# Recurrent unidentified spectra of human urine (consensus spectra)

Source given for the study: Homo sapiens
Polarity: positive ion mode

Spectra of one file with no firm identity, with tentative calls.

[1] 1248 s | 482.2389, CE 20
strong (>30%): 306.2067 [C18H28NO3+]
weak (<5%): 306.1770
ID: Ion formula probably C24H36NO9+. (p = 0.66)

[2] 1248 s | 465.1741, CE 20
strong (>30%): 289.1413 [C15H22NaO4+]
medium (5-30%): 465.1743 [C21H30NaO10+ (precursor)]
weak (<5%): 168.1020 289.1044
ID: C21H30NaO10+; most likely C21H30O10 as [M+Na]+. No structure assigned. (p = 0.85)

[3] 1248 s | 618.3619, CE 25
strong (>30%): 618.3611 [C32H53NNaO9+ (precursor)]
medium (5-30%): 244.0792 [C8H15NNaO6+]
weak (<5%): 83.0856 [C6H11+] 114.0662 178.2253 245.0823 246.0841 442.3450 521.1691
ID: Ion formula probably C32H53NNaO9+. (p = 0.52).
Structure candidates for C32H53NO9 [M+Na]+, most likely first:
- CC(=O)NC1C(OC2CCC3(C)C(C2)CC(O)C2C3CCC3(C)C(C(C)CCC(=O)O)CCC23)OC(CO)C(O)C1O: 16%
- CC(=O)NC1C(OC2CCC3(C)C(CCC4C3CC(O)C3(C)C(C(C)CCC(=O)O)CCC43)C2)OC(CO)C(O)C1O: 5%
- CC(=O)NC1C(OC2CC3CC(O)CCC3(C)C3CCC4(C)C(C(C)CCC(=O)O)CCC4C23)OC(CO)C(O)C1O: 5%
- CC(=O)NC1C(OC2CCC3(C)C(C2)C(O)CC2C4CCC(C(C)CCC(=O)O)C4(C)CCC23)OC(CO)C(O)C1O: 3%
- none of these: 71%

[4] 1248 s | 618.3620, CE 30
strong (>30%): 618.3615 [C32H53NNaO9+ (precursor)]
medium (5-30%): 244.0794 [C8H15NNaO6+] 245.0824
weak (<5%): 114.0663 202.0837 [C10H13NNaO2+] 226.0686 [C8H13NNaO5+] 246.0837 363.1484 442.3444 498.3191 [C28H45NNaO5+]
ID: Tentatively CC(=O)NC1C(OC2CCC3(C)C(C2)CC(O)C2C3CCC3(C)C(C(C)CCC(=O)O)CCC23)OC(CO)C(O)C1O or a related isomer (C32H53NO9, [M+Na]+). Class: Steroids and steroid derivatives. (p = 0.50).
Structure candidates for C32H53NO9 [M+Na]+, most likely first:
- CC(=O)NC1C(OC2CCC3(C)C(C2)CC(O)C2C3CCC3(C)C(C(C)CCC(=O)O)CCC23)OC(CO)C(O)C1O: 11%
- CC(=O)NC1C(OC2CC3C4CCC(C(C)CCC(=O)O)C4(C)CCC3C3(C)CCC(O)CC23)OC(CO)C(O)C1O: 11%
- CC(=O)NC1C(OC2CCC3(C)C(CCC4C3CC(O)C3(C)C(C(C)CCC(=O)O)CCC43)C2)OC(CO)C(O)C1O: 9%
- CC(=O)NC1C(OC2CC3CC(O)CCC3(C)C3CCC4(C)C(C(C)CCC(=O)O)CCC4C23)OC(CO)C(O)C1O: 6%
- CC(=O)NC1C(OC2CCC3(C)C(C2)C(O)CC2C4CCC(C(C)CCC(=O)O)C4(C)CCC23)OC(CO)C(O)C1O: 5%
- none of these: 58%

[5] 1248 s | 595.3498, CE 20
strong (>30%): 595.3496 [C33H47N4O6+ (precursor)]
medium (5-30%): 162.1128 [C7H16NO3+] 470.2654 [C26H36N3O5+]
weak (<5%): 419.2354 434.1643 536.1951
ID: C33H47N4O6+; most likely C33H46N4O6 as [M+H]+. No structure assigned. (p = 0.72)

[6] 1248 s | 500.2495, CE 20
strong (>30%): 162.1127 [C7H16NO3+] 290.1834
medium (5-30%): 151.0757 [C9H11O2+] 289.1800 [C18H25O3+] 307.1908 [C18H27O4+] 308.1941 380.1891 439.2627 442.1896 457.2733
weak (<5%): 152.0790 163.0752 175.0755 191.1069 192.1103 292.0899 325.1978 381.2754 398.2004 407.2905
ID: Ion formula C24H38NO10+; adduct and structure open. This scan alone may not settle the call. (p = 0.97)

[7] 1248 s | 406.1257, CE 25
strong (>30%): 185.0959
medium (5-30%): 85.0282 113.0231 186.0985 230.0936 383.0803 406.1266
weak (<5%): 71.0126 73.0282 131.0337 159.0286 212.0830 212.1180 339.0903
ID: Precursor loses C6H8O6 to 230.0936. Low-mass fragments fit 113.0231 C5H5O3+, 85.0282 C4H5O2+.

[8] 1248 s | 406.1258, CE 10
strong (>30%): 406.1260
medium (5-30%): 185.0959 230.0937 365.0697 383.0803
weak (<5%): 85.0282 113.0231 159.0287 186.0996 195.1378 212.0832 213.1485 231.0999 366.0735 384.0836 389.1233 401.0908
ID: Precursor loses C6H8O6 to 230.0937. Low-mass fragments fit 113.0231 C5H5O3+, 85.0282 C4H5O2+.

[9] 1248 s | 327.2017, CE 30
strong (>30%): 85.0285 [C4H5O2+] 89.0599 [C4H9O2+] 133.0860 [C6H13O3+]
medium (5-30%): 81.0700 [C6H9+] 82.0731 86.0319 98.9840 123.1169 [C9H15+] 124.1202 267.0677 280.9053 285.1010 286.0609 304.0710
weak (<5%): 56.9649 60.0809 87.0440 95.0855 105.0698 [C8H9+] 122.0268 151.0752 268.0507
ID: Tentatively heptaethylene glycol, OCCOCCOCCOCCOCCOCCOCCO (C14H30O8, [M+H]+). Class: Organooxygen compounds. (p = 0.68).
Structure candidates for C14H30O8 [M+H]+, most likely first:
- heptaethylene glycol, OCCOCCOCCOCCOCCOCCOCCO: 68%
- none of these: 32%

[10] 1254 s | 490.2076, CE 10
strong (>30%): 314.1752 [C19H24NO3+] 490.2080 [C25H32NO9+ (precursor)]
medium (5-30%): 112.0760 [C6H10NO+]
weak (<5%): 178.2149 197.8802 229.0860 297.1685 314.2679 330.8170 340.1660 402.8286 449.1493 467.1595 486.6684
ID: C25H32NO9+; most likely C25H31NO9 as [M+H]+. No structure assigned. This scan alone may not settle the call. (p = 0.72)

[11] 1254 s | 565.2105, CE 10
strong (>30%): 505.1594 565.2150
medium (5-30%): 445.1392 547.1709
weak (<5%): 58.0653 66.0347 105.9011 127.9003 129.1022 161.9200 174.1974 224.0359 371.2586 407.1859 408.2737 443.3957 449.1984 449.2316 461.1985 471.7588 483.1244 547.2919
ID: Low-mass fragments fit 129.1022 C6H13N2O+, 58.0653 C3H8N+.

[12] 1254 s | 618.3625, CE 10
strong (>30%): 618.3614 [C32H53NNaO9+ (precursor)]
weak (<5%): 83.0856 [C6H11+] 116.0318 [C2H7NNaO3+] 178.2249 194.0368 202.0737 389.2052 [C18H31NO8+•] 394.3173 [C20H44NO6+] 442.2142
ID: Ion formula C32H53NNaO9+; adduct and structure open. Class: Steroids and steroid derivatives. This scan alone may not settle the call. (p = 0.97)

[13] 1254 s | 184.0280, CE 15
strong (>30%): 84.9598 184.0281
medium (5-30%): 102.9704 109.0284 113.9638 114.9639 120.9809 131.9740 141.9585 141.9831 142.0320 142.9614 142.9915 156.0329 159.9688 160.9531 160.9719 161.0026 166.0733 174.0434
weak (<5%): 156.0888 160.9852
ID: Reads as inorganic or metal-containing ion. (p = 0.80)

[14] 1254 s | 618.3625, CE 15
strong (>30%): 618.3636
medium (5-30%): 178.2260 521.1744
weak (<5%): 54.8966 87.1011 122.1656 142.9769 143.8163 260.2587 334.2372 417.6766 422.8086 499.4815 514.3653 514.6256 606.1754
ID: Ion formula C32H53NNaO9+; adduct and structure open. This scan alone may not settle the call.

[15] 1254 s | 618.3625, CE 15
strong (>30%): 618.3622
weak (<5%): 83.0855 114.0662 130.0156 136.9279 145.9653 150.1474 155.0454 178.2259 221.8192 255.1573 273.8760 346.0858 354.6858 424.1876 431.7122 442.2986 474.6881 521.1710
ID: Ion formula C32H53NNaO9+; adduct and structure open. This scan alone may not settle the call.

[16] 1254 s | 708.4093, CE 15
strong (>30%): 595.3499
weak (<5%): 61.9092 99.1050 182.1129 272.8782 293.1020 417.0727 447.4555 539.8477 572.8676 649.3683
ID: Tentative formulas, best first: C34H63NO12P+ (score 0.29, explains 43%).

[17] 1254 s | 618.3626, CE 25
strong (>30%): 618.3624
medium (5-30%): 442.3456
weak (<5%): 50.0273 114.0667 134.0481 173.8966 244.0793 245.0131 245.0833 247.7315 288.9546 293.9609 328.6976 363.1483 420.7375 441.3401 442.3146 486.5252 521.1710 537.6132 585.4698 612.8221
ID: Ion formula C32H53NNaO9+; adduct and structure open. This scan alone may not settle the call.

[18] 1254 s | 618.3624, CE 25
strong (>30%): 618.3632 [C32H53NNaO9+ (precursor)]
medium (5-30%): 83.0857 [C6H11+] 244.0798 [C8H15NNaO6+] 441.3427 442.3450 493.2498
weak (<5%): 93.9048 96.9279 128.8584 202.0842 [C10H13NNaO2+] 240.8266 275.8760 278.2371 286.0605 304.0725 342.0323 346.0820 424.1848 440.3367 449.3105 [C23H45O8+] 466.9074 478.1086
ID: Tentatively CC(=O)NC1C(OC2CCC3(C)C(C2)CC(O)C2C3CCC3(C)C(C(C)CCC(=O)O)CCC23)OC(CO)C(O)C1O or a related isomer (C32H53NO9, [M+Na]+). Class: Steroids and steroid derivatives. This scan alone may not settle the call. (p = 0.50).
Structure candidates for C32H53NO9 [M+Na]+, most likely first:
- CC(=O)NC1C(OC2CCC3(C)C(C2)CC(O)C2C3CCC3(C)C(C(C)CCC(=O)O)CCC23)OC(CO)C(O)C1O: 11%
- CC(=O)NC1C(OC2CC3C4CCC(C(C)CCC(=O)O)C4(C)CCC3C3(C)CCC(O)CC23)OC(CO)C(O)C1O: 9%
- CC(=O)NC1C(OC2CCC3(C)C(CCC4C3CC(O)C3(C)C(C(C)CCC(=O)O)CCC43)C2)OC(CO)C(O)C1O: 8%
- CC(=O)NC1C(OC2CC3CC(O)CCC3(C)C3CCC4(C)C(C(C)CCC(=O)O)CCC4C23)OC(CO)C(O)C1O: 5%
- CC(=O)NC1C(OC2CCC3(C)C(C2)C(O)CC2C4CCC(C(C)CCC(=O)O)C4(C)CCC23)OC(CO)C(O)C1O: 4%
- none of these: 63%

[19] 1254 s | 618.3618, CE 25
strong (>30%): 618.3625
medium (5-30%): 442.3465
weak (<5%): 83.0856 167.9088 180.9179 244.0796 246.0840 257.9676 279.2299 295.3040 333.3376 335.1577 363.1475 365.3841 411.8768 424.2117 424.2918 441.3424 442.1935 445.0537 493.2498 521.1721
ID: Ion formula C32H53NNaO9+; adduct and structure open. This scan alone may not settle the call.

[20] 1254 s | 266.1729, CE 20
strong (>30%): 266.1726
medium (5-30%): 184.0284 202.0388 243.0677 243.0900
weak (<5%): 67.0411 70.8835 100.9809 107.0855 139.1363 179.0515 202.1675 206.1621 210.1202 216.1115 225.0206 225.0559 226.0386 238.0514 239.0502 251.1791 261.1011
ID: Ion formula C13H25NNaO3+; adduct and structure open. Another ion of the same compound would help confirm this.

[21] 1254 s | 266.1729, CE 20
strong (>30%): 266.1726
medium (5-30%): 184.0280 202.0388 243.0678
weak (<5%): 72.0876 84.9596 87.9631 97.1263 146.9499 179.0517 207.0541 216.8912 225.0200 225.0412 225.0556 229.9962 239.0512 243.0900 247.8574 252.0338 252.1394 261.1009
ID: Ion formula C13H25NNaO3+; adduct and structure open. Another ion of the same compound would help confirm this.

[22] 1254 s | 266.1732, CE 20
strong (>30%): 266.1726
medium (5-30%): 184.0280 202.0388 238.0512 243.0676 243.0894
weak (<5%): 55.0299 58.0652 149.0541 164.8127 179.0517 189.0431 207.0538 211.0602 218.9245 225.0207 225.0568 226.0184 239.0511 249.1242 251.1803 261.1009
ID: Ion formula C13H25NNaO3+; adduct and structure open. Another ion of the same compound would help confirm this.
